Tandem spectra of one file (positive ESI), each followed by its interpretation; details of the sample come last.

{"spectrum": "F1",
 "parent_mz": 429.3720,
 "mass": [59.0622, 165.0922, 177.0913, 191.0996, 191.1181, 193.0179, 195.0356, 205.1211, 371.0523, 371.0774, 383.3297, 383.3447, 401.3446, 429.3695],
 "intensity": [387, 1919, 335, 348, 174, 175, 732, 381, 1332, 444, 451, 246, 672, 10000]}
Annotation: Mass differences fit C2H4 to 401.3446, C2H6O to 383.3297. RT = 590 s

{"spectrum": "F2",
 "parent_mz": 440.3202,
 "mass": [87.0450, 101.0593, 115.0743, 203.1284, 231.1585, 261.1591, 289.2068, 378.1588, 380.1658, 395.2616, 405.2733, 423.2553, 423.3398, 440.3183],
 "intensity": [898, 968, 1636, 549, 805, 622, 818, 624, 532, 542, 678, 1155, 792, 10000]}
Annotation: By mass alone: 87.0450 C4H7O2+. RT = 788 s

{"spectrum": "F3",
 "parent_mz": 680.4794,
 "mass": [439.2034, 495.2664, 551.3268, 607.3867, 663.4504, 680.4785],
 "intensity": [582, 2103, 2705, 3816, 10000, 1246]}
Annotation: Likely Tris(2,4-di-tert-butylphenyl)phosphate, CC(C)(C)c1ccc(OP(=O)(Oc2ccc(C(C)(C)C)cc2C(C)(C)C)Oc2ccc(C(C)(C)C)cc2C(C)(C)C)c(C(C)(C)C)c1 or a close isomer (C42H63O4P, [M+NH4]+). Estimated probability 0.78. RT = 790 s.
Peak assignments: 680.4785 C42H67NO4P+ (precursor); 663.4504 C42H64O4P+ (NH3 lost); 551.3268 C34H48O4P+; 495.2664 C30H40O4P+; 439.2034 C26H32O4P+
Structure candidates for C42H63O4P [M+NH4]+, most likely first: Tris(2,4-di-tert-butylphenyl)phosphate, CC(C)(C)c1ccc(OP(=O)(Oc2ccc(C(C)(C)C)cc2C(C)(C)C)Oc2ccc(C(C)(C)C)cc2C(C)(C)C)c(C(C)(C)C)c1 0.36; tris(3,5-ditert-butylphenyl) phosphate, CC(C)(C)c1cc(OP(=O)(Oc2cc(C(C)(C)C)cc(C(C)(C)C)c2)Oc2cc(C(C)(C)C)cc(C(C)(C)C)c2)cc(C(C)(C)C)c1 0.04; other 0.60

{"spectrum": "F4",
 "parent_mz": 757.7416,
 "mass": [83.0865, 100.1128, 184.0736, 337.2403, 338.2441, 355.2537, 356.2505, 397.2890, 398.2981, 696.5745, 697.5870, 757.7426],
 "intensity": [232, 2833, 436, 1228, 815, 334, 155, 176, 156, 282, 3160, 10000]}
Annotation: By mass alone: 100.1128 C6H14N+, 83.0865 C6H11+. RT = 560 s

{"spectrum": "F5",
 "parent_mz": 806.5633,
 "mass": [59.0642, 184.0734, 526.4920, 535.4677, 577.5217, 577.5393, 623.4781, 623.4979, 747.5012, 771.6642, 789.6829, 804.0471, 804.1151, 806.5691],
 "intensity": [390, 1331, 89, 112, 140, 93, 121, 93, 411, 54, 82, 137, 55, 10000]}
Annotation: Best ion formula, uncertain: C46H81NO8P+. This scan alone may not settle the call. Estimated probability 0.57. RT = 578 s.
Peak assignments: 806.5691 C46H81NO8P+ (precursor); 747.5012 C43H72O8P+ (C3H9N lost); 623.4781 C37H68O5P+; 577.5393 C41H69O+; 577.5217 C37H69O4+; 184.0734 C5H15NO4P+

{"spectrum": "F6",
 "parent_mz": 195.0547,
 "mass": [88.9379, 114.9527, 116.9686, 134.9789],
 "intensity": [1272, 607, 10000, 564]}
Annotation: Reads as inorganic or metal-containing ion. Estimated probability 0.80. RT = 750 s

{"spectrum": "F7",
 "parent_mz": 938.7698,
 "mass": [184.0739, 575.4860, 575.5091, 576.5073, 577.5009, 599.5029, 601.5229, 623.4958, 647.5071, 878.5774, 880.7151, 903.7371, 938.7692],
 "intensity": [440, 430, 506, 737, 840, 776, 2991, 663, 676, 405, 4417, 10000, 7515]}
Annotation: Best ion formula, uncertain: C59H102NO7+. What was isolated is the M+2 isotope of that ion. Estimated probability 0.73. RT = 548 s

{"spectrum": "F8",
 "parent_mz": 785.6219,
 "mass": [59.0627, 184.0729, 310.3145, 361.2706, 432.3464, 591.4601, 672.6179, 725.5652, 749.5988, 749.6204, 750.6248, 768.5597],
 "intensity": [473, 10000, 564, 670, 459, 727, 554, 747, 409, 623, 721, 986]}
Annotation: A weak lead: SM 39:3;O3, C44H85N2O7P, [M+H]+. Estimated probability 0.61. RT = 538 s.
Peak assignments: 749.5988 C44H82N2O5P+ (2 H2O lost); 725.5652 C41H78N2O6P+ (C3H8O lost); 432.3464 C27H46NO3+; 184.0729 C5H15NO4P+

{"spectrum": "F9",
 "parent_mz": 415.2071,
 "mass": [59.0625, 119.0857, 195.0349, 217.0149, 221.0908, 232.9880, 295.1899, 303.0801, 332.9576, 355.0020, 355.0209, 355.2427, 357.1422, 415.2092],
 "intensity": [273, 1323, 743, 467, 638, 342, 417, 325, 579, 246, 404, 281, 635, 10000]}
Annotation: By mass alone: 119.0857 C9H11+. RT = 807 s

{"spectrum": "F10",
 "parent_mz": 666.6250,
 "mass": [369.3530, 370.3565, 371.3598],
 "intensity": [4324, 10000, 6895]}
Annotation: Best ion formula, uncertain: C46H81O2+. What was isolated is the M+1 isotope of that ion. RT = 634 s

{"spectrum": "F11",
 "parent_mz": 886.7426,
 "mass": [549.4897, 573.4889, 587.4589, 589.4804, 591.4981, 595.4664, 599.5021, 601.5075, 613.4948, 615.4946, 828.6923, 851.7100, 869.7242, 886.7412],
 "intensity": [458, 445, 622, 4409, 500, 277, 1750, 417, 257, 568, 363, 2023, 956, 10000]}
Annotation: Mass differences fit NH3 to 869.7242, H2O + NH3 to 851.7100. RT = 548 s

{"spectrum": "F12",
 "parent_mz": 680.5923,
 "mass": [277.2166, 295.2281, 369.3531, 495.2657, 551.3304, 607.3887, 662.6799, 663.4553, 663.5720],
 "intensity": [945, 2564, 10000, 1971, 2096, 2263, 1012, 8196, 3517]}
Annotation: [M+NH4]+ of C45H74O3; a weak lead is CCCc1oc(CCCCCCCCC(=O)OC2CCC3(C)C(=CCC4C3CCC3(C)C(C(C)CCCC(C)C)CCC43)C2)c(C)c1C or something close to it. Likely class: Steroids and steroid derivatives. Estimated probability 0.52. RT = 570 s.
Peak assignments: 663.5720 C45H75O3+ (NH3 lost); 369.3531 C27H45+; 295.2281 C18H31O3+; 277.2166 C18H29O2+

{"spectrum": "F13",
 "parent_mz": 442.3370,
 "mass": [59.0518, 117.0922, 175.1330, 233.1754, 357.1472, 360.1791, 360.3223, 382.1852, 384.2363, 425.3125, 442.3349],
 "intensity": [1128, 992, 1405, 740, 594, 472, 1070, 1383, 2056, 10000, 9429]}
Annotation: Likely PPG (7), CC(O)COC(C)COC(C)COC(C)COC(C)COC(C)COC(C)CO or a close isomer (C21H44O8, [M+NH4]+). Estimated probability 0.78. RT = 740 s.
Peak assignments: 442.3349 C21H48NO8+ (precursor); 425.3125 C21H45O8+ (NH3 lost); 233.1754 C12H25O4+; 175.1330 C9H19O3+; 117.0922 C6H13O2+
Structure candidates for C21H44O8 [M+NH4]+, most likely first: PPG (7), CC(O)COC(C)COC(C)COC(C)COC(C)COC(C)COC(C)CO 0.35; other 0.65

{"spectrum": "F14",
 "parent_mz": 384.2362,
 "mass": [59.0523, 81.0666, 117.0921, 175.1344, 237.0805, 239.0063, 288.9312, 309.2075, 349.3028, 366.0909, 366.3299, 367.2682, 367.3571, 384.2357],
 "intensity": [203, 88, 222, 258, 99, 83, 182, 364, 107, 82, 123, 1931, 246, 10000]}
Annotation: Ion formula C18H35NNaO6+; adduct and structure open. This ion alone may not settle the call. RT = 534 s

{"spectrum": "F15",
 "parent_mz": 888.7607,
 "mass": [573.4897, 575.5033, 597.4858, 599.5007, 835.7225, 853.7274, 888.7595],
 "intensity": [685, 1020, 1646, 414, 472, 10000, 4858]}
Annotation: Likely formula C55H98O7 ([M+NH4]+, ion C55H102NO7+). Likely class: Glycerolipids. Estimated probability 0.99. RT = 548 s.
Peak assignments: 888.7595 C55H102NO7+ (precursor); 853.7274 C55H97O6+ (H2O + NH3 lost); 835.7225 C55H95O5+ (2 H2O + NH3 lost); 599.5007 C39H67O4+; 575.5033 C37H67O4+; 573.4897 C37H65O4+

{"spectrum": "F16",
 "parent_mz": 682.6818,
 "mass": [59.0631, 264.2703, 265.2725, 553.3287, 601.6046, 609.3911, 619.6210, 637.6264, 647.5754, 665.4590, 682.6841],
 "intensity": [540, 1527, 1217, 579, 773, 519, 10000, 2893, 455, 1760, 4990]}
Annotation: Mass differences fit C2H7N to 637.6264. Tentative formulas, best first: C47H88NO+ (score 0.41, explains 44%). RT = 524 s

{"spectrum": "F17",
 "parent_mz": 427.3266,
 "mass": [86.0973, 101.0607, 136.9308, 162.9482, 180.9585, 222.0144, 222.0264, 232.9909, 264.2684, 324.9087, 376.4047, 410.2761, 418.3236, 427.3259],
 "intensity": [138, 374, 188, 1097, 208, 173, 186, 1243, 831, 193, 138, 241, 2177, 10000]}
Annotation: By mass alone: 101.0607 C5H9O2+, 86.0973 C5H12N+. RT = 503 s

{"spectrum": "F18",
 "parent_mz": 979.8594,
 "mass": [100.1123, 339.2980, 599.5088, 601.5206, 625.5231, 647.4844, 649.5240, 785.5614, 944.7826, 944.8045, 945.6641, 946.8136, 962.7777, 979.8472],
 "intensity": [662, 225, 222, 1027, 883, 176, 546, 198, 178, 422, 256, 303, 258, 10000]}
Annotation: By mass alone: 100.1123 C6H14N+. RT = 610 s

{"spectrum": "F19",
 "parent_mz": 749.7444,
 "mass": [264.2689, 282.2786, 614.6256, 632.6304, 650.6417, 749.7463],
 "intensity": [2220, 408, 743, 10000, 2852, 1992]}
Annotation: Tentative formulas, best first: C48H97N2O3+ (score 0.10, explains 39%). RT = 539 s

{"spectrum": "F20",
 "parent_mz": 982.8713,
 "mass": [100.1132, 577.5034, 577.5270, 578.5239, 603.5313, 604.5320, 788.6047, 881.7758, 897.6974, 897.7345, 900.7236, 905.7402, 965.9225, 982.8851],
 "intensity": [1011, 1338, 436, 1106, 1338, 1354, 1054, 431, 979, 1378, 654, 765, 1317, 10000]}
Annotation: By mass alone: 100.1132 C6H14N+. RT = 636 s

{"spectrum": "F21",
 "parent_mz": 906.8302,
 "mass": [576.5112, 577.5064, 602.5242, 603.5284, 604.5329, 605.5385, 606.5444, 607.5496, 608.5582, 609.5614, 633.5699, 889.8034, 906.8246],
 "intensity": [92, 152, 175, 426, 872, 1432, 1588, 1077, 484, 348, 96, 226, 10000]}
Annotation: Mass differences fit NH3 to 889.8034. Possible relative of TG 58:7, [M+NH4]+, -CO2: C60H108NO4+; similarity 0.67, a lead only. RT = 643 s

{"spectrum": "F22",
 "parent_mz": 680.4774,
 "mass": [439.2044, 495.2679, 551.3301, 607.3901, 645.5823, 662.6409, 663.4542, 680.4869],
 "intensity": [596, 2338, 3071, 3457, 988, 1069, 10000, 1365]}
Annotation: Likely Tris(2,4-di-tert-butylphenyl)phosphate, CC(C)(C)c1ccc(OP(=O)(Oc2ccc(C(C)(C)C)cc2C(C)(C)C)Oc2ccc(C(C)(C)C)cc2C(C)(C)C)c(C(C)(C)C)c1 or a close isomer (C42H63O4P, [M+NH4]+). Estimated probability 0.77. RT = 532 s.
Peak assignments: 680.4869 C42H67NO4P+ (precursor); 663.4542 C42H64O4P+ (NH3 lost); 607.3901 C38H56O4P+ (C4H11N lost); 551.3301 C34H48O4P+; 495.2679 C30H40O4P+; 439.2044 C26H32O4P+
Structure candidates for C42H63O4P [M+NH4]+, most likely first: Tris(2,4-di-tert-butylphenyl)phosphate, CC(C)(C)c1ccc(OP(=O)(Oc2ccc(C(C)(C)C)cc2C(C)(C)C)Oc2ccc(C(C)(C)C)cc2C(C)(C)C)c(C(C)(C)C)c1 0.36; tris(3,5-ditert-butylphenyl) phosphate, CC(C)(C)c1cc(OP(=O)(Oc2cc(C(C)(C)C)cc(C(C)(C)C)c2)Oc2cc(C(C)(C)C)cc(C(C)(C)C)c2)cc(C(C)(C)C)c1 0.04; other 0.60

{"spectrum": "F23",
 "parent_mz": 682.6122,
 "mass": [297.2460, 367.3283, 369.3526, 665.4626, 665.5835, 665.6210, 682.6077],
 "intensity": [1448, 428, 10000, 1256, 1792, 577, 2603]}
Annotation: Best ion formula, uncertain: C45H80NO3+. This ion alone may not settle the call. Estimated probability 0.75. RT = 583 s.
Peak assignments: 682.6077 C45H80NO3+ (precursor); 665.5835 C45H77O3+ (NH3 lost); 369.3526 C27H45+; 297.2460 C21H31N+•

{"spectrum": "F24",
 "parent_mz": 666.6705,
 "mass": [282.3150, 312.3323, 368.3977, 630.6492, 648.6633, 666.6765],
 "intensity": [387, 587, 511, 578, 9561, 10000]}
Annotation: Mass differences fit H2O to 648.6633. Tentative formulas, best first: C43H88NO3+ (score 0.80, explains 40%). Top candidate: [M+H]+ of C43H87NO3. Assuming C43H88NO3+: fragment formulas: 648.6633 C43H86NO2+, 282.3150 C19H40N+. RT = 554 s

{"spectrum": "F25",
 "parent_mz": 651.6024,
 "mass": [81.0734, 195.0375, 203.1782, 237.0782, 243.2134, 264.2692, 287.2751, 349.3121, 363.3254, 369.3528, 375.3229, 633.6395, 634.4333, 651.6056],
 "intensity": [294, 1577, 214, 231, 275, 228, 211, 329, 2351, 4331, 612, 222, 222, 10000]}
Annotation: A weak lead: CE 18:1, C45H78O2, [M+H]+. Estimated probability 0.50. RT = 661 s.
Peak assignments: 651.6056 C45H79O2+ (precursor); 369.3528 C27H45+; 363.3254 C24H43O2+; 349.3121 C23H41O2+; 287.2751 C21H35+

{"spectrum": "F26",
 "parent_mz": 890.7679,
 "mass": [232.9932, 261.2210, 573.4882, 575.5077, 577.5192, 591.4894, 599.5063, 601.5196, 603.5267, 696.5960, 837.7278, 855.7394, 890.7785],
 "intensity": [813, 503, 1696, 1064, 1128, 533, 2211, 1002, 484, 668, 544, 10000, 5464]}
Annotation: Best ion formula, uncertain: C55H102NO7+. What was isolated is the M+2 isotope of that ion. RT = 556 s

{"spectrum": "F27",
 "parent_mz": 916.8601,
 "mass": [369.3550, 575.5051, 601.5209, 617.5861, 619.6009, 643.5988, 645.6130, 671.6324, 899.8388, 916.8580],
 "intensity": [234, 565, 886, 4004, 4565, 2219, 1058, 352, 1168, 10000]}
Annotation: Mass differences fit NH3 to 899.8388. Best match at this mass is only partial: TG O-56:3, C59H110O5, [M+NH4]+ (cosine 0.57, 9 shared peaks). RT = 679 s

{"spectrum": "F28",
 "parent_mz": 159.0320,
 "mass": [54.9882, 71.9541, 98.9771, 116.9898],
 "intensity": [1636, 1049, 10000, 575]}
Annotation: Reads as inorganic or metal-containing ion. Estimated probability 0.80. RT = 500 s

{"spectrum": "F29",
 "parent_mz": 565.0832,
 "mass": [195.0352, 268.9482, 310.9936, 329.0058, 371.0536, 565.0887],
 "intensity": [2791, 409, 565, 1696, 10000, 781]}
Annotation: Tentative formulas, best first: C27H22N2O8PS+ (score 0.08, explains 96%). RT = 591 s

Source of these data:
Organism: Homo sapiens
This injection: treatment: aromatase inhibitor therapy; time: 3 months; method: positive mode; material: serum; clinical group: no significant arthralgia, stayed on therapy
Data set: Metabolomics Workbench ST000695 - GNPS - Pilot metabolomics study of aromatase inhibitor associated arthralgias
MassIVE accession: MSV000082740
